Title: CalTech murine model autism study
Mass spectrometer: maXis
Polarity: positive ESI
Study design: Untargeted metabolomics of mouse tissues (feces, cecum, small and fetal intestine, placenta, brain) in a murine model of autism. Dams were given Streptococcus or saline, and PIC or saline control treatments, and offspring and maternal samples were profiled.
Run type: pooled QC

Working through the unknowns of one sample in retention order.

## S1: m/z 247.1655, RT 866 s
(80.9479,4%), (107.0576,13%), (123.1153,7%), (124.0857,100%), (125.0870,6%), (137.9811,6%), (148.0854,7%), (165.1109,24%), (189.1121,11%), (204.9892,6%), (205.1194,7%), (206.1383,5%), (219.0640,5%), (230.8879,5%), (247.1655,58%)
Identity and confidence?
Best ion formula, uncertain: C12H19N6+. Estimated probability 0.74.
Peak formulas, by exact mass: m/z 124.0857 C6H10N3+ loss of C6H9N3; m/z 148.0854 C8H10N3+ loss of C4H9N3; m/z 189.1121 C10H13N4+ loss of C2H6N2; m/z 205.1194 C9H13N6+ loss of C3H6; m/z 206.1383 C10H16N5+ loss of C2H3N; m/z 247.1655 precursor

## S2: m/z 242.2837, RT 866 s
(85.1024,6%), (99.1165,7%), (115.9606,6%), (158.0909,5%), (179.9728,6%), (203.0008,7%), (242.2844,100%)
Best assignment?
The ion is C16H36N+.

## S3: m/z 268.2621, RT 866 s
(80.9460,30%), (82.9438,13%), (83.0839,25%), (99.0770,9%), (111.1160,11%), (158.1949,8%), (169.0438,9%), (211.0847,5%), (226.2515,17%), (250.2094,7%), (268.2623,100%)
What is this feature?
Best ion formula, uncertain: C17H34NO+. This scan alone may not settle the call.

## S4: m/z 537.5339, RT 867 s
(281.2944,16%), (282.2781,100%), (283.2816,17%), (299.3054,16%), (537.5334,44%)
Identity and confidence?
[M+H]+ of C34H68N2O2; a weak lead is N-[2-(hexadecanoylamino)ethyl]hexadecanamide, CCCCCCCCCCCCCCCC(=O)NCCNC(=O)CCCCCCCCCCCCCCC or something close to it. Estimated probability 0.51.
Structure candidates for C34H68N2O2 [M+H]+, most likely first: N-[2-(hexadecanoylamino)ethyl]hexadecanamide, CCCCCCCCCCCCCCCC(=O)NCCNC(=O)CCCCCCCCCCCCCCC (0.40); not listed (0.60)
Peak formulas, by exact mass: m/z 281.2944 C18H37N2+; m/z 282.2781 C18H36NO+; m/z 299.3054 C18H39N2O+; m/z 537.5334 precursor

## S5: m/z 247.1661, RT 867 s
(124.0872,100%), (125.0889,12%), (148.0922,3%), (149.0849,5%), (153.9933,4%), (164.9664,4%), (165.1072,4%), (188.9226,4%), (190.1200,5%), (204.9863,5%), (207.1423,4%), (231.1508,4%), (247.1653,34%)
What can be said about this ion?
The ion is C12H19N6+. This scan alone may not settle the call. Estimated probability 0.96.
Peak formulas, by exact mass: m/z 124.0872 C6H10N3+ loss of C6H9N3; m/z 247.1653 precursor

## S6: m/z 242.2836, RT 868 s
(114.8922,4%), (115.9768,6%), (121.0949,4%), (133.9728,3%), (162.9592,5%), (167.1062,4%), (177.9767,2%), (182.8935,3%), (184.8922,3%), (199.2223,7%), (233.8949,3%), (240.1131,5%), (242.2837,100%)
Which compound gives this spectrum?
Best ion formula, uncertain: C16H36N+.

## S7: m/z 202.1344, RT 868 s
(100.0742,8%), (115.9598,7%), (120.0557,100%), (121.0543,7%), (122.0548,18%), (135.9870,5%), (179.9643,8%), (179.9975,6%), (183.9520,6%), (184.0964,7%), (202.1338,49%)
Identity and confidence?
Best ion formula, uncertain: C11H21ClN+. This scan alone may not settle the call. Some main peaks are unassigned, so the spectrum may be mixed.

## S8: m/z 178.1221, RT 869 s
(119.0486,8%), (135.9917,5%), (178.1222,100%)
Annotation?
The ion is C11H16NO+. This scan alone may not settle the call. Estimated probability 0.95.
Peak formulas, by exact mass: m/z 119.0486 C8H7O+ loss of C3H9N; m/z 178.1222 precursor
